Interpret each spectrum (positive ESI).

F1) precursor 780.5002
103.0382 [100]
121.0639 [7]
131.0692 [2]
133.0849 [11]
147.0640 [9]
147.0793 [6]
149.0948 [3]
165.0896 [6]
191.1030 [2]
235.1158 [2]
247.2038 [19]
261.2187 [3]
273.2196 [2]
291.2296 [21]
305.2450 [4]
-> By mass alone: 133.0849 C6H13O3+, 121.0639 C8H9O+, 103.0382 C4H7O3+. No confident formula. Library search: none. Eluted at 15.2 min.

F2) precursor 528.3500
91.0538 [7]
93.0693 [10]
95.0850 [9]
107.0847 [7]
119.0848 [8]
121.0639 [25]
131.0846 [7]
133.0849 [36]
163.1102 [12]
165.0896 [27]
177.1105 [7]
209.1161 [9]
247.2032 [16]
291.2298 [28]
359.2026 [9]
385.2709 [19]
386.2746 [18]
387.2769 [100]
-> By mass alone: 133.0849 C6H13O3+, 131.0846 C10H11+, 121.0639 C8H9O+, 119.0848 C9H11+, 107.0847 C8H11+, 95.0850 C7H11+, 93.0693 C7H9+, 91.0538 C7H7+. No confident formula. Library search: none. Eluted at 15.3 min.

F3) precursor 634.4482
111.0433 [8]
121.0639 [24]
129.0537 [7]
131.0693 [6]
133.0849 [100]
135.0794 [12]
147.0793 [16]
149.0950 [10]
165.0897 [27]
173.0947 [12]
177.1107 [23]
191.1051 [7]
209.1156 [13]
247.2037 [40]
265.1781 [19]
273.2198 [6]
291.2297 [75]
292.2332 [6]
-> Tentatively Nonoxynol-9, CCCCCCCCCc1ccc(OCCOCCOCCOCCOCCOCCOCCOCCOCCO)cc1 (C33H60O10, [M+NH4]+). Estimated probability 0.64. Eluted at 15.4 min.
Structure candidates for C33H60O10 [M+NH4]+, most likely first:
- 64% Nonoxynol-9, CCCCCCCCCc1ccc(OCCOCCOCCOCCOCCOCCOCCOCCOCCO)cc1
- 6% CCC(C)CC(C)(CC)c1ccc(OCCOCCOCCOCCOCCOCCOCCOCCOCCO)cc1
- 5% CCC(C)CCC(CC)c1ccc(OCCOCCOCCOCCOCCOCCOCCOCCOCCO)cc1
- 4% CCCCCCC(C)(C)c1ccc(OCCOCCOCCOCCOCCOCCOCCOCCOCCO)cc1
- 21% other
Peaks:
- 111.0433 = C6H7O2+
- 121.0639 = C8H9O+
- 129.0537 = C6H9O3+
- 131.0693 = C6H11O3+
- 133.0849 = C6H13O3+
- 135.0794 = C9H11O+
- 147.0793 = C10H11O+
- 149.0950 = C10H13O+
- 165.0897 = C10H13O2+
- 173.0947 = C12H13O+
- 177.1107 = C8H17O4+
- 191.1051 = C12H15O2+
- 209.1156 = C12H17O3+
- 247.2037 = C17H27O+
- 265.1781 = C16H25O3+
- 273.2198 = C19H29O+
- 291.2297 = C19H31O2+

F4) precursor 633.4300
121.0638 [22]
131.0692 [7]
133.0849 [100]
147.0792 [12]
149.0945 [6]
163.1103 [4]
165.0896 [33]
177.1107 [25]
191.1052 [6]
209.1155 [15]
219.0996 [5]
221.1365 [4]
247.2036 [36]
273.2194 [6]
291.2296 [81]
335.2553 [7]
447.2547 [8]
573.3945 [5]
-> Ion formula probably C32H61N2O10+. Estimated probability 0.57. Eluted at 15.4 min.
Structure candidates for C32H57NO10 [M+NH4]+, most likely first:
- 18% CCCCCCCCCc1ccc(OCCOCCOCCOCCOCCOCCOCCOCCOC(N)=O)cc1 (in silico)
- 82% other
Peaks:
- 121.0638 = C8H9O+
- 131.0692 = C6H11O3+
- 133.0849 = C6H13O3+
- 147.0792 = C10H11O+
- 149.0945 = C10H13O+
- 163.1103 = C11H15O+
- 165.0896 = C10H13O2+
- 177.1107 = C8H17O4+
- 191.1052 = C12H15O2+
- 209.1155 = C12H17O3+
- 219.0996 = C13H15O3+
- 221.1365 = C10H21O5+
- 247.2036 = C17H27O+
- 273.2194 = C19H29O+
- 291.2296 = C19H31O2+
- 335.2553 = C21H35O3+
- 447.2547 = C22H39O9+ loss of C10H22N2O
- 573.3945 = C31H57O9+ loss of CH4N2O

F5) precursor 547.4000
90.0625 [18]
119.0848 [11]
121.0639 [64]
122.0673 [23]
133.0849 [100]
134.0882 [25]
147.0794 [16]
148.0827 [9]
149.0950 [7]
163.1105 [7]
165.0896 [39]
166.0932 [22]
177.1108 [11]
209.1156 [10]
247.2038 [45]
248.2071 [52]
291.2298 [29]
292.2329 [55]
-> Ion formula probably C29H56NO8+. What was isolated is the M+1 isotope of that ion. Estimated probability 0.53. Eluted at 15.4 min.

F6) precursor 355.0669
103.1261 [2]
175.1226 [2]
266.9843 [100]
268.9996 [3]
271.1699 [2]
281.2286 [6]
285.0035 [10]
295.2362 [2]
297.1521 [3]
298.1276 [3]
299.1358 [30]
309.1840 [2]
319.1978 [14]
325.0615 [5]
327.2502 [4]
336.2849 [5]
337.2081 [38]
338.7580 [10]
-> Reads as siloxane background ion. This scan alone may not settle the call. Estimated probability 0.93. Eluted at 15.4 min.

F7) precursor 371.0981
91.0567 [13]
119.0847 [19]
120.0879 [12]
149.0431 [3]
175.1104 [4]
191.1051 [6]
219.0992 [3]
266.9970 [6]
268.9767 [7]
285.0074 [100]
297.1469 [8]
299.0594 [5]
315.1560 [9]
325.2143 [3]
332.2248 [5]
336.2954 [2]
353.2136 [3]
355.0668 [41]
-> Reads as siloxane background ion. This scan alone may not settle the call. Estimated probability 0.93. Eluted at 15.4 min.

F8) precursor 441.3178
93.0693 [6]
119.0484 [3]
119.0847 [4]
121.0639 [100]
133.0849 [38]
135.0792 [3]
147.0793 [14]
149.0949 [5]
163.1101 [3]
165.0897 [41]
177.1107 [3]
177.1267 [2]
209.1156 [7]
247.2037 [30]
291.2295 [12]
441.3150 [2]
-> Tentatively CCCCCCCCCc1ccc(OCCOCCOCCOCCOCCO)cc1 or a related isomer (C25H44O6, [M+H]+). Estimated probability 0.52. Eluted at 15.5 min.
Structure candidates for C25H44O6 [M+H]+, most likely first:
- 12% CCCCCCCCCc1ccc(OCCOCCOCCOCCOCCO)cc1
- 9% CCCCCCC(C)(C)c1ccc(OCCOCCOCCOCCOCCO)cc1
- 4% CCC(C)CCC(CC)c1ccc(OCCOCCOCCOCCOCCO)cc1
- 75% other
Peaks:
- 93.0693 = C7H9+
- 121.0639 = C8H9O+
- 147.0793 = C10H11O+
- 149.0949 = C10H13O+
- 165.0897 = C10H13O2+
- 209.1156 = C12H17O3+
- 247.2037 = C17H27O+ loss of C8H18O5
- 291.2295 = C19H31O2+ loss of C6H14O4
- 441.3150 = C25H45O6+ (precursor)

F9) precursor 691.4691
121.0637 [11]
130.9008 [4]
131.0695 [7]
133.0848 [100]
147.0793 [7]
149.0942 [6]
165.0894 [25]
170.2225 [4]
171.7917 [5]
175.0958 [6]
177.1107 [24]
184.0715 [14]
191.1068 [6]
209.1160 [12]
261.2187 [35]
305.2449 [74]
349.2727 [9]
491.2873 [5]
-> By mass alone: 133.0848 C6H13O3+, 131.0695 C6H11O3+, 121.0637 C8H9O+. No confident formula. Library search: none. Eluted at 15.5 min.

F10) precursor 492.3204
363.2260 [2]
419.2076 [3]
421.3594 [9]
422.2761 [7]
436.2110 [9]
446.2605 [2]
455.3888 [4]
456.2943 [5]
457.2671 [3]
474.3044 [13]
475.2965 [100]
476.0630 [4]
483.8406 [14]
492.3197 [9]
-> Formula candidates: C27H46N3O3S+, score 0.32. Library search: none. Eluted at 15.5 min.

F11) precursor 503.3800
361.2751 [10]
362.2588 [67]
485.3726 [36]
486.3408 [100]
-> Ion formula probably C30H51N2O4+. This scan alone may not settle the call. Eluted at 15.5 min.

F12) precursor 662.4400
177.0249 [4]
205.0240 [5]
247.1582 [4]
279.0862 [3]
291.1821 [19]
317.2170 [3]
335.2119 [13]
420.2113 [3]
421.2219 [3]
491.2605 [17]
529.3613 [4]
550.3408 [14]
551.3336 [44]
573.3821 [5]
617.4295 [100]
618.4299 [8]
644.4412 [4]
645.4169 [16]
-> Ion formula probably C33H61N5NaO7+. Eluted at 15.6 min.

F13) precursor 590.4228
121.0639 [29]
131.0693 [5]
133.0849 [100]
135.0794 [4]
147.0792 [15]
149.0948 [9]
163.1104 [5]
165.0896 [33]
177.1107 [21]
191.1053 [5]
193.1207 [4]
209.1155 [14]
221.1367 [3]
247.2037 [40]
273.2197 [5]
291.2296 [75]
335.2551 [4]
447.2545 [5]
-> Tentatively CCCCCCCCCc1ccc(OCCOCCOCCOCCOCCOCCOCCOCCO)cc1 or a related isomer (C31H56O9, [M+NH4]+). Estimated probability 0.52. Eluted at 15.6 min.
Structure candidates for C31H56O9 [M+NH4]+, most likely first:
- 26% CCCCCCCCCc1ccc(OCCOCCOCCOCCOCCOCCOCCOCCO)cc1
- 6% CCCCCCC(C)(C)c1ccc(OCCOCCOCCOCCOCCOCCOCCOCCO)cc1
- 4% CCC(C)CCC(CC)c1ccc(OCCOCCOCCOCCOCCOCCOCCOCCO)cc1
- 4% CCCCC(CCCC)c1ccc(OCCOCCOCCOCCOCCOCCOCCOCCO)cc1
- 3% CCCCCC(C)(CC)c1ccc(OCCOCCOCCOCCOCCOCCOCCOCCO)cc1
- 57% other
Peaks:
- 121.0639 = C8H9O+
- 131.0693 = C6H11O3+
- 147.0792 = C10H11O+
- 149.0948 = C10H13O+
- 163.1104 = C11H15O+
- 165.0896 = C10H13O2+
- 191.1053 = C12H15O2+
- 209.1155 = C12H17O3+
- 247.2037 = C17H27O+
- 273.2197 = C19H29O+
- 291.2296 = C19H31O2+
- 447.2545 = C22H39O9+ loss of C9H21N

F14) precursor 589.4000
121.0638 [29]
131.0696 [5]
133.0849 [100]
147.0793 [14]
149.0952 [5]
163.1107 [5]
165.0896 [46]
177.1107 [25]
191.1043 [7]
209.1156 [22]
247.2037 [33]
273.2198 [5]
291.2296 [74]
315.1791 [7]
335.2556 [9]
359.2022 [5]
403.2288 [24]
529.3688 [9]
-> Ion C30H57N2O9+, likely [M+NH4]+ of C30H53NO9; structure open. Estimated probability 0.80. Eluted at 15.6 min.
Structure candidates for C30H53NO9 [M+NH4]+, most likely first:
- 11% CCCCCCCCCc1ccc(OCCOCCOCCOCCOCCOCCOCCOC(N)=O)cc1 (in silico)
- 89% other
Peaks:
- 121.0638 = C8H9O+
- 131.0696 = C6H11O3+
- 133.0849 = C6H13O3+
- 147.0793 = C10H11O+
- 149.0952 = C10H13O+
- 163.1107 = C11H15O+
- 165.0896 = C10H13O2+
- 177.1107 = C8H17O4+
- 191.1043 = C12H15O2+
- 209.1156 = C12H17O3+
- 247.2037 = C17H27O+
- 273.2198 = C19H29O+
- 291.2296 = C19H31O2+
- 315.1791 = C16H27O6+
- 335.2556 = C21H35O3+
- 359.2022 = C18H31O7+
- 403.2288 = C20H35O8+ loss of C10H22N2O
- 529.3688 = C29H53O8+ loss of CH4N2O

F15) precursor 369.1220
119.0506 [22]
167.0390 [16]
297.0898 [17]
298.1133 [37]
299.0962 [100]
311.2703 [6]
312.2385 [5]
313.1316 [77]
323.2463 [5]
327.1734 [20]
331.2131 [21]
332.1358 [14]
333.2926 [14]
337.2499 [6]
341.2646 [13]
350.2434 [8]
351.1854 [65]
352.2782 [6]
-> The ion is C21H22O4P+. This scan alone may not settle the call. Eluted at 15.7 min.

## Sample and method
Source: Homo sapiens
Mass spectrometer: LTQ Orbitrap Velos
Preparation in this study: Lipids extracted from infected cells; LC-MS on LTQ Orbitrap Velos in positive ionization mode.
This injection: dose: MOI 5; time: 24 h post-infection; method: lipidomics, positive ionization, LTQ Orbitrap Velos; material: cells; strain: 2B4; treatment: icSARS-CoV infection
Dataset: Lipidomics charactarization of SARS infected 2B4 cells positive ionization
